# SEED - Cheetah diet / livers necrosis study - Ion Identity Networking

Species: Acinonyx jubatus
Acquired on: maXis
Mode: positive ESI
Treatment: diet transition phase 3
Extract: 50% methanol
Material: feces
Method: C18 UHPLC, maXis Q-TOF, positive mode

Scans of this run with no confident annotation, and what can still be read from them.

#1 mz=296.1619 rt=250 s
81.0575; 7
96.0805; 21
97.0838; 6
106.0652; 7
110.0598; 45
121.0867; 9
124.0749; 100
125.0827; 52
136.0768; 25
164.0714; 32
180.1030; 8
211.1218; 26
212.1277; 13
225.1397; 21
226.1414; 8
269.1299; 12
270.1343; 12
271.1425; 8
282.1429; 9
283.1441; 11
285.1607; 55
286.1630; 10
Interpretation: By mass alone: 110.0598 C6H8NO+, 106.0652 C7H8N+, 96.0805 C6H10N+.

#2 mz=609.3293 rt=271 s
121.0875; 1
124.0754; 8 C7H10NO+
136.0744; 1
136.1108; 1
164.0712; 2
180.1013; 100 C10H14NO2+
181.1039; 10
182.0797; 3
287.1395; 4
290.1004; 1
301.1571; 1
303.1693; 46 C17H23N2O3+
304.1742; 11
317.1490; 5 C17H21N2O4+
347.1559; 1
361.1707; 2
484.2418; 8 C26H34N3O6+
485.2459; 3
592.2742; 1
Interpretation: Ion C33H45N4O7+, likely [M+H]+ of C33H44N4O7; structure open. (p = 0.87).
Possible structures for C33H44N4O7 [M+H]+ (probability): 30% CCC1=C(C)C(Cc2[nH]c(Cc3[nH]c(CC4NC(=O)C(C)=C4CCO)c(C)c3CCC(=O)O)c(CCC(=O)O)c2C)NC1=O; 4% CC=C1C(=O)NC(Cc2[nH]c(Cc3[nH]c(=CC4NC(=O)C(C)C4CC)c(=CO)c3CCC(=O)O)c(CCC(=O)O)c2C)C1C; 4% CCC1C(=O)NC(Cc2[nH]c(Cc3[nH]c(C=C4NC(=O)C(C)C4CC)c(C)c3CCC(=O)O)c(CCC(=O)O)c2C)C1=CO; 62% other

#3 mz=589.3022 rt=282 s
299.1361; 6
301.1522; 6 C17H21N2O3+
333.1851; 9 C23H25O2+
343.1645; 8 C19H23N2O4+
346.1875; 13 C19H26N2O4+•
347.1929; 4
348.2051; 26 C22H26N3O+
349.2079; 5
392.2000; 14 C28H26NO+
393.2042; 4
405.2010; 11 C21H29N2O6+
406.2096; 17 C24H28N3O3+
407.2151; 8
421.2363; 22
422.2441; 8
447.2136; 9
464.2183; 100
465.2236; 78
466.2302; 40 C26H32N3O5+
467.2358; 8
558.0140; 5
589.3033; 24 C33H41N4O6+ precursor
Interpretation: Ion C33H41N4O6+, likely [M+H]+ of C33H40N4O6; structure open. (p = 0.87).
Possible structures for C33H40N4O6 [M+H]+ (probability): 13% CC=C1C(=CC2=NC(=Cc3[nH]c(CC4NC(=O)C(CC)=C4C)c(C)c3CCC(=O)O)C(CCC(=O)O)=C2C)NC(=O)C1C (in silico); 87% other

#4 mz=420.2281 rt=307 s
124.0742; 1
130.0648; 15 C9H8N+
131.0694; 1
136.0753; 1
164.0723; 2
166.0858; 31 C9H12NO2+
167.0881; 4
178.0827; 1
180.1011; 9 C10H14NO2+
235.1229; 2
236.1275; 1
249.1376; 2
277.1320; 2
280.1182; 3
295.1434; 100 C18H19N2O2+
296.1469; 24
297.1483; 2
353.2370; 1
Interpretation: Ion formula probably C25H30N3O3+. (p = 0.61)

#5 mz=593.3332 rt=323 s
124.0748; 5 C7H10NO+
164.0709; 1
180.1012; 100 C10H14NO2+
181.1042; 10
303.1693; 48 C17H23N2O3+
304.1730; 10
343.1648; 12 C19H23N2O4+
344.1715; 9
345.1762; 2
468.2496; 8
469.2528; 3
Interpretation: Tentatively Urobilinogen, CCC1=C(C)C(Cc2[nH]c(Cc3[nH]c(CC4NC(=O)C(C)=C4CC)c(C)c3CCC(=O)O)c(CCC(=O)O)c2C)NC1=O (C33H44N4O6, [M+H]+). Likely class: Tetrapyrroles and derivatives. (p = 0.69).
Possible structures for C33H44N4O6 [M+H]+ (probability): 69% Urobilinogen, CCC1=C(C)C(Cc2[nH]c(Cc3[nH]c(CC4NC(=O)C(C)=C4CC)c(C)c3CCC(=O)O)c(CCC(=O)O)c2C)NC1=O; 6% CCC1=C(C)C(Cc2[nH]c(Cc3[nH]c(CC4NC(=O)C(CC)=C4C)c(C)c3CCC(=O)O)c(CCC(=O)O)c2C)NC1=O; 25% other

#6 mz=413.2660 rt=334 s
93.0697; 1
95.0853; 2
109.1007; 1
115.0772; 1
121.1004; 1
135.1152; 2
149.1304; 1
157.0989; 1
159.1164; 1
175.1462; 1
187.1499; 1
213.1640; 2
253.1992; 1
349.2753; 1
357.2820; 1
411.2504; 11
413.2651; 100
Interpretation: Ion formula probably C24H38NaO4+.

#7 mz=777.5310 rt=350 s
229.1606; 2
309.2561; 4 C23H33+
325.2540; 41
326.2539; 8
327.2610; 2
335.2321; 5
337.2485; 2
353.2465; 21 C24H33O2+
354.2508; 4
355.2643; 10
371.2572; 100 C24H35O3+
372.2615; 20
373.2676; 10
387.2138; 8 C23H31O5+
388.2125; 3
389.2679; 16 C24H37O4+
390.2723; 5
391.2830; 2
411.2487; 7
412.2555; 2
437.1931; 2
471.3050; 2
Interpretation: Ion formula probably C48H73O8+. This ion alone may not settle the call. (p = 0.69)

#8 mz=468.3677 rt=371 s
119.0852; 9 C9H11+
145.0985; 6
177.1696; 5
188.9153; 5
213.1590; 5
255.2044; 6
287.1947; 8
303.2356; 5
315.2320; 6
395.3059; 8
397.3092; 100 C27H41O2+ loss of H9NO3
398.3135; 22
399.3184; 6
413.3074; 14
415.2734; 8
415.3253; 13
431.2456; 7
449.2536; 11
Interpretation: [M+NH4]+ of C27H46O5; probably trihydroxycholestanoic acid, CC(CCCC(C)C1CCC2C3C(O)CC4CC(O)CCC4(C)C3CC(O)C12C)C(=O)O or a near isomer. This scan alone may not settle the call. (p = 0.76).
Possible structures for C27H46O5 [M+NH4]+ (probability): 10% trihydroxycholestanoic acid, CC(CCCC(C)C1CCC2C3C(O)CC4CC(O)CCC4(C)C3CC(O)C12C)C(=O)O; 6% CCCC1C(O)C2C(CC(O)C3(C)C(C(C)CCC(=O)O)CCC23)C2(C)CCC(O)CC12; 5% 1beta,3alpha,7alpha-trihydroxy-5beta-cholestan-26-oic acid, CC(CCCC(C)C1CCC2C3C(O)CC4CC(O)CC(O)C4(C)C3CCC12C)C(=O)O; 4% CC(CCCC(C)C1CC(O)C2C3C(O)CC4CC(O)CCC4(C)C3CCC12C)C(=O)O; 75% other

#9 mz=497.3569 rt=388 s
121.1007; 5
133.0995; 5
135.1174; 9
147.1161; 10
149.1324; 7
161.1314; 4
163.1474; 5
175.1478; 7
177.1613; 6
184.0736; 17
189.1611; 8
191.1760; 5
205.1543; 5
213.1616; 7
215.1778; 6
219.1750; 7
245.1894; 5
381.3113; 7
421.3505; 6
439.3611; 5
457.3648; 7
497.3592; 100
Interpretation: By mass alone: 163.1474 C12H19+, 161.1314 C12H17+, 149.1324 C11H17+, 147.1161 C11H15+, 121.1007 C9H13+.

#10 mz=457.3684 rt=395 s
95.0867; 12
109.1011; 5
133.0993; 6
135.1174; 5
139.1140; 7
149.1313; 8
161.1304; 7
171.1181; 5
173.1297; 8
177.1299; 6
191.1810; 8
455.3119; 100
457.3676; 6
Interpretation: By mass alone: 149.1313 C11H17+, 109.1011 C8H13+.

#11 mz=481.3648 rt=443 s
95.0859; 33 C7H11+
109.0997; 24
119.0848; 15 C9H11+
123.1152; 14
135.1166; 26 C10H15+
149.1321; 20 C11H17+
161.1325; 37 C12H17+
163.1472; 36 C12H19+
175.1477; 27 C13H19+
177.1624; 15 C13H21+
189.1635; 30 C14H21+
201.1638; 18 C15H21+
203.1781; 35 C15H23+
215.1763; 22
217.1953; 22 C16H25+
221.1908; 18
229.1946; 26 C17H25+
247.2063; 14
423.3600; 37
424.3633; 19
441.3712; 25 C30H49O2+ loss of HNaO
481.3646; 100 C30H50NaO3+ precursor
Interpretation: Ion C30H50NaO3+, likely [M+Na]+ of C30H50O3; structure open. (p = 0.86)

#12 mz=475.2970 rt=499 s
251.0458; 89 C12H12O4P+
252.0481; 13
269.0504; 5
307.1089; 100 C16H20O4P+
308.1126; 12
363.1725; 79
364.1738; 18
419.2410; 9
473.3336; 5
Interpretation: Ion C28H44O4P+, likely [M+H]+ of C28H43O4P; structure open. Likely class: Organic phosphoric acids and derivatives. (p = 0.89).
Possible structures for C28H43O4P [M+H]+ (probability): 30% bis(2,4-ditert-butylphenyl) hydrogen phosphate, CC(C)(C)c1ccc(OP(=O)(O)Oc2ccc(C(C)(C)C)cc2C(C)(C)C)c(C(C)(C)C)c1; 7% bis(2,6-ditert-butylphenyl) hydrogen phosphate, CC(C)(C)c1cccc(C(C)(C)C)c1OP(=O)(O)Oc1c(C(C)(C)C)cccc1C(C)(C)C; 4% CC(C)(C)CC(C)(C)c1ccc(OP(=O)(O)Oc2ccc(C(C)(C)CC(C)(C)C)cc2)cc1; 3% bis(3,5-ditert-butylphenyl) hydrogen phosphate, CC(C)(C)c1cc(OP(=O)(O)Oc2cc(C(C)(C)C)cc(C(C)(C)C)c2)cc(C(C)(C)C)c1; 56% other

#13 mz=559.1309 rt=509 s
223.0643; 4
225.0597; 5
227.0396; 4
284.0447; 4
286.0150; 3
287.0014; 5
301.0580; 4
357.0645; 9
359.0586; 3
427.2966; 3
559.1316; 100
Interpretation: Likely siloxane background ion. This scan alone may not settle the call. (p = 0.93)

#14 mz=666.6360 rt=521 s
283.2627; 5 C18H35O2+
309.2750; 9
311.2932; 100 C20H39O2+
312.2987; 15
622.0245; 6
664.6216; 8
666.6342; 22 C42H84NO4+ precursor
Interpretation: Ion formula probably C42H84NO4+. (p = 0.64).
Possible structures for C42H84NO4 [M]+ (probability): 30% dimethylbis[2-(octadecanoyloxy)ethyl]azanium, CCCCCCCCCCCCCCCCCC(=O)OCC[N+](C)(C)CCOC(=O)CCCCCCCCCCCCCCCCC; 70% other

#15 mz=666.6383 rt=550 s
184.8901; 4
283.2632; 5 C18H35O2+
309.2799; 8
311.2935; 100 C20H39O2+
312.3000; 13
664.6257; 4
666.6400; 13 C42H84NO4+ precursor
Interpretation: Ion formula probably C42H84NO4+. (p = 0.64).
Possible structures for C42H84NO4 [M]+ (probability): 30% dimethylbis[2-(octadecanoyloxy)ethyl]azanium, CCCCCCCCCCCCCCCCCC(=O)OCC[N+](C)(C)CCOC(=O)CCCCCCCCCCCCCCCCC; 70% other

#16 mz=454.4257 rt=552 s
85.1017; 5 C6H13+
96.0818; 4
121.1010; 11 C9H13+
138.1269; 79 C9H16N+
139.1125; 6
139.1283; 10
166.1221; 78 C10H16NO+
167.1249; 17
184.1325; 43 C10H18NO2+
184.8898; 4
185.1356; 15
268.2980; 24 C18H38N+
269.3036; 6
270.3149; 100 C18H40N+
271.3178; 10
408.4192; 28 C27H54NO+ loss of CH2O2
409.4207; 10
436.4143; 37 C28H54NO2+ loss of H2O
437.4160; 12
Interpretation: [M+H]+ of C28H55NO3; a weak lead is 10-(octadecylamino)-10-oxodecanoic acid, CCCCCCCCCCCCCCCCCCNC(=O)CCCCCCCCC(=O)O or something close to it. (p = 0.69).
Possible structures for C28H55NO3 [M+H]+ (probability): 69% 10-(octadecylamino)-10-oxodecanoic acid, CCCCCCCCCCCCCCCCCCNC(=O)CCCCCCCCC(=O)O; 31% other

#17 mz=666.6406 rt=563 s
80.9476; 3
206.0875; 3
283.2617; 4
284.8139; 4
309.2831; 10
311.2939; 100 C20H39O2+
312.3005; 17
664.6285; 6
666.6393; 20 C42H84NO4+ precursor
Interpretation: Ion formula probably C42H84NO4+. (p = 0.64).
Possible structures for C42H84NO4 [M]+ (probability): 30% dimethylbis[2-(octadecanoyloxy)ethyl]azanium, CCCCCCCCCCCCCCCCCC(=O)OCC[N+](C)(C)CCOC(=O)CCCCCCCCCCCCCCCCC; 70% other

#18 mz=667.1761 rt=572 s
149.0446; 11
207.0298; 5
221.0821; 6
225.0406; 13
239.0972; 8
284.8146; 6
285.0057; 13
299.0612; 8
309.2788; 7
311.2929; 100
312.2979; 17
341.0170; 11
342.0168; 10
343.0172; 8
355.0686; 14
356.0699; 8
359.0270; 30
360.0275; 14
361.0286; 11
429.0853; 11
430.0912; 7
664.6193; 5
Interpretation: Likely siloxane background ion. (p = 0.95)

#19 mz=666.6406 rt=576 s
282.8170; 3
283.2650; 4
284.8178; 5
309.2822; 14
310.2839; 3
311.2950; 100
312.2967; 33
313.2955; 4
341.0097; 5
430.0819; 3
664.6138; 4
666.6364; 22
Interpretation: Likely siloxane background ion. This scan alone may not settle the call. (p = 0.93)

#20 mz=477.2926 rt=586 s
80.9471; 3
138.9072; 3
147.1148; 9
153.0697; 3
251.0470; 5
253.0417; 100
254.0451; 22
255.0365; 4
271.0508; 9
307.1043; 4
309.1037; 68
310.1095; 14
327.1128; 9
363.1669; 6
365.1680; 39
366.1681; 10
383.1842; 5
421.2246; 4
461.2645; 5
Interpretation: Ranked ion formulas (unconfirmed): C24H42N2NaO6+, score 0.12.

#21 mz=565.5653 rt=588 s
281.2941; 20 C18H37N2+
282.2787; 100 C18H36NO+
283.2818; 18
299.3069; 24
300.3099; 5
309.3244; 13 C20H41N2+
310.3099; 84 C20H40NO+
311.3141; 19
312.3227; 3
327.3365; 24 C20H43N2O+
328.3378; 6
563.3718; 5
565.5638; 6 C36H73N2O2+ precursor
Interpretation: [M+H]+ of C36H72N2O2; probably N-[2-(hexadecanoylamino)ethyl]octadecanamide, CCCCCCCCCCCCCCCCCC(=O)NCCNC(=O)CCCCCCCCCCCCCCC or a near isomer. Likely class: Fatty Acyls. (p = 0.73).
Possible structures for C36H72N2O2 [M+H]+ (probability): 73% N-[2-(hexadecanoylamino)ethyl]octadecanamide, CCCCCCCCCCCCCCCCCC(=O)NCCNC(=O)CCCCCCCCCCCCCCC; 27% other

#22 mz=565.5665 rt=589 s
71.0839; 1
123.0840; 1
184.8884; 1
281.2952; 18 C18H37N2+
282.2784; 95 C18H36NO+
283.2824; 22
284.2926; 2
299.3051; 23 C18H39N2O+
300.3091; 6
309.3272; 26
310.3104; 100 C20H40NO+
311.3127; 21
312.3179; 3
327.2898; 1
327.3359; 24 C20H43N2O+
328.3382; 8
343.7709; 1
563.3814; 1
565.5682; 7 C36H73N2O2+ precursor
Interpretation: [M+H]+ of C36H72N2O2; probably N-[2-(hexadecanoylamino)ethyl]octadecanamide, CCCCCCCCCCCCCCCCCC(=O)NCCNC(=O)CCCCCCCCCCCCCCC or a near isomer. (p = 0.73).
Possible structures for C36H72N2O2 [M+H]+ (probability): 73% N-[2-(hexadecanoylamino)ethyl]octadecanamide, CCCCCCCCCCCCCCCCCC(=O)NCCNC(=O)CCCCCCCCCCCCCCC; 27% other
